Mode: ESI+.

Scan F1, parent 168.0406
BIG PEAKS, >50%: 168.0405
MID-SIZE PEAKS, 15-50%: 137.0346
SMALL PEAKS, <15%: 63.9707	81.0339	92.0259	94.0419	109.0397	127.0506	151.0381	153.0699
Small ions: 109.0397 C5H5N2O+. RT = 0.2 min

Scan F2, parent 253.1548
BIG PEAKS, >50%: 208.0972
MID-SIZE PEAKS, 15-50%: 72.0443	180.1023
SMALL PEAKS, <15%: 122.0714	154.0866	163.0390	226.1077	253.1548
Ion C13H21N2O3+, likely [M+H]+ of C13H20N2O3; structure open. Confidence 0.76. RT = 0.9 min.
Peak assignments: 253.1548 C13H21N2O3+ (precursor); 208.0972 C11H14NO3+ loss of C2H7N; 180.1023 C10H14NO2+ loss of C3H7NO; 154.0866 C8H12NO2+ loss of C5H9NO; 72.0443 C3H6NO+
Chance of each structure for C13H20N2O3 [M+H]+: 6% COc1ccc(OC(=O)N(C)C)c(CN(C)C)c1; 4% COc1ccc(CN(C)C)c(OC(=O)N(C)C)c1; 90% something else

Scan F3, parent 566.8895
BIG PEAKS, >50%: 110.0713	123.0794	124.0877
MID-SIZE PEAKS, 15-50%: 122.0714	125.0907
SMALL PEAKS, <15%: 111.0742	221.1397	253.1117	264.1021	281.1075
Reads as inorganic or metal-containing ion. A better scan would help confirm this. Confidence 0.78. RT = 0.8 min

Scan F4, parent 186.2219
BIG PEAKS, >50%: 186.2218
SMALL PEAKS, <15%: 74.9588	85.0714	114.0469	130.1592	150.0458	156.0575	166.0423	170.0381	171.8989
The ion is C12H28N+. RT = 0.3 min

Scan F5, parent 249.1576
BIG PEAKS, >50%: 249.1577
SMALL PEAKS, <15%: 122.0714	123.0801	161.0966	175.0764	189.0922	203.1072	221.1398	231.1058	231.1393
The ion is C12H22N2NaO2+. This ion alone may not settle the call. RT = 0.6 min

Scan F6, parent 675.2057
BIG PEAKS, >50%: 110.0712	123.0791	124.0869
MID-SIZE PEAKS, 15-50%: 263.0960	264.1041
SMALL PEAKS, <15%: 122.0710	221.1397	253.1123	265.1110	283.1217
Small ions: 124.0869 C6H10N3+, 122.0710 C6H8N3+, 110.0712 C5H8N3+. Commonly read as 110.0712 (histidine immonium), though other structures fit. RT = 1.1 min

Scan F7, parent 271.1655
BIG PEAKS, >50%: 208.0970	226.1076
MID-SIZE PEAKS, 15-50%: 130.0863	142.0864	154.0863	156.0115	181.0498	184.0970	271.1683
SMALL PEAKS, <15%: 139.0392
The ion is C13H23N2O4+. A better scan would help confirm this. Confidence 0.91. RT = 0.9 min.
Peak assignments: 271.1683 C13H23N2O4+ (precursor); 226.1076 C11H16NO4+ loss of C2H7N; 208.0970 C11H14NO3+ loss of C2H9NO; 184.0970 C9H14NO3+ loss of C4H9NO; 154.0863 C8H12NO2+; 142.0864 C7H12NO2+; 139.0392 C7H7O3+; 130.0863 C6H12NO2+
Chance of each structure for C13H22N2O4 [M+H]+: 5% 2,4-diacetyl-N,N'-diethylpentanediamide, CCNC(=O)C(CC(C(C)=O)C(=O)NCC)C(C)=O; 5% CN(C)C(=O)CC(=O)CCCC(=O)CC(=O)N(C)C (in silico); 90% something else

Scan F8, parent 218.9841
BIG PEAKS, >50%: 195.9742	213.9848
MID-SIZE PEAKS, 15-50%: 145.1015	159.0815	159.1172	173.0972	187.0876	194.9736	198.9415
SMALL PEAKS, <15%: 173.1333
Reads as inorganic or metal-containing ion. A better scan would help confirm this. Confidence 0.78. RT = 0.7 min

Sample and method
Source given for the study: environmental samples
MS platform: Q Exactive
Preparation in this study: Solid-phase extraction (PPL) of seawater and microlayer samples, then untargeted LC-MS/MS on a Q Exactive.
Setting: seaspray mesocosm
Material: total organic matter
Extract: solid-phase extraction (PPL)
Project: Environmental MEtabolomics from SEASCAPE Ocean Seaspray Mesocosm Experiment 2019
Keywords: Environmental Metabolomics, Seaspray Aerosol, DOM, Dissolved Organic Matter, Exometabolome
